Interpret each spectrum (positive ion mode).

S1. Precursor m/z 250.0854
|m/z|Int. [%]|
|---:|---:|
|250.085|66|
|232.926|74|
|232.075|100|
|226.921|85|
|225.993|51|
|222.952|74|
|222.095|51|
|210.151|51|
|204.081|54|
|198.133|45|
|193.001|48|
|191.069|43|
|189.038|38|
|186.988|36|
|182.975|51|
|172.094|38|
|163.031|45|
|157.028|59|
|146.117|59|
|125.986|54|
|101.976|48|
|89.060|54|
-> Precursor loses H2O to 232.075, CH2O2 to 204.081. Low-mass fragments fit 89.060 C4H9O2+. tR 81 s.

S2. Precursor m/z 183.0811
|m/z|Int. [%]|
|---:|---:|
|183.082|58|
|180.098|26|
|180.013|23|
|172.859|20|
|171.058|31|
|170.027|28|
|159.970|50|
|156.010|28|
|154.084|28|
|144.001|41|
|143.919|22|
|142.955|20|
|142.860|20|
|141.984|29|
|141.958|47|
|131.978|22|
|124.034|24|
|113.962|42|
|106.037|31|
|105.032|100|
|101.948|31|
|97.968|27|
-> Best ion formula, uncertain: C13H11O+. Some main peaks are unassigned, so the spectrum may be mixed. tR 318 s.

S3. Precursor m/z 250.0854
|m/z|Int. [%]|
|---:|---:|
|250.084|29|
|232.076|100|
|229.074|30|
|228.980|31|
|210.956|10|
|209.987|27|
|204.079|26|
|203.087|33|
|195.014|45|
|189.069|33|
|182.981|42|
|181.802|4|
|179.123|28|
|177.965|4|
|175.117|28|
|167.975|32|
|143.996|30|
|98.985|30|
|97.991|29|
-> Precursor loses H2O to 232.076, CH2O2 to 204.079. tR 129 s.

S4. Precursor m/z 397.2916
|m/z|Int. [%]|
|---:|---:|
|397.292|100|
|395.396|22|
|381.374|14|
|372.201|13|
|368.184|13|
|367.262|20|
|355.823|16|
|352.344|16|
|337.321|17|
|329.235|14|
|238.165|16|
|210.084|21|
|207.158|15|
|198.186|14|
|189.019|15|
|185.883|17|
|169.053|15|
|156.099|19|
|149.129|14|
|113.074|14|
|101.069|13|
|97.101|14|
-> Low-mass fragments fit 97.101 C7H13+. tR 488 s.

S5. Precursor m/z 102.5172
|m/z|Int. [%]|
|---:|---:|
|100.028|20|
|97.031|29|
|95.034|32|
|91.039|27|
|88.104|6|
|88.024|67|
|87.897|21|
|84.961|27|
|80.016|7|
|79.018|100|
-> Unknown. tR 225 s.

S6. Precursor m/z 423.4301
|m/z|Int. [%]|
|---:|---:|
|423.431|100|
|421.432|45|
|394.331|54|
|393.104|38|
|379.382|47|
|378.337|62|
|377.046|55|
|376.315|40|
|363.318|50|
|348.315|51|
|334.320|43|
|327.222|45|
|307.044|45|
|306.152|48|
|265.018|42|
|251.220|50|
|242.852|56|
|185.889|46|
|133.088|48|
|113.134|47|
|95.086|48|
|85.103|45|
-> Low-mass fragments fit 113.134 C8H17+, 95.086 C7H11+, 85.103 C6H13+. tR 477 s.

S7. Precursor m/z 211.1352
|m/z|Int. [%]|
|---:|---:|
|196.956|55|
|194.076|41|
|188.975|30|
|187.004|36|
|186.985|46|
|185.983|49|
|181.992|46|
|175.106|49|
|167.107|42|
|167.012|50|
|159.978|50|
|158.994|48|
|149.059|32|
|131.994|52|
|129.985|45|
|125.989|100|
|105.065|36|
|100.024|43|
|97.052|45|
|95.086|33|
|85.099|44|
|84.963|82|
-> Unknown. tR 77 s.

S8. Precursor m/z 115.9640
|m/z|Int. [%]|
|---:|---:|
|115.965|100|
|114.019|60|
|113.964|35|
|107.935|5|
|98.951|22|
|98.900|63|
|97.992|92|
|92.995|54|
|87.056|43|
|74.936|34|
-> No confident match or formula. tR 600 s.

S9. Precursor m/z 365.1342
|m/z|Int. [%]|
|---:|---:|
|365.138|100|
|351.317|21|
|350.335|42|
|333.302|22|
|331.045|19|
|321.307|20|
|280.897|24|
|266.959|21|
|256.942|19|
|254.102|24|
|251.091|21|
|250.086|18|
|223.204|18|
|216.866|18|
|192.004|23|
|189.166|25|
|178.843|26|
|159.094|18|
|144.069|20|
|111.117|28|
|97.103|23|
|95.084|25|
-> Low-mass fragments fit 111.117 C8H15+, 97.103 C7H13+. tR 377 s.

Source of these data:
Organism or sample type: Pan troglodytes
Instrument: maXis
Preparation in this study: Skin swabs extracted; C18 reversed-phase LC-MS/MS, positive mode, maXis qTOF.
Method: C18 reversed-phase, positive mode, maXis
Material: skin swab
Project: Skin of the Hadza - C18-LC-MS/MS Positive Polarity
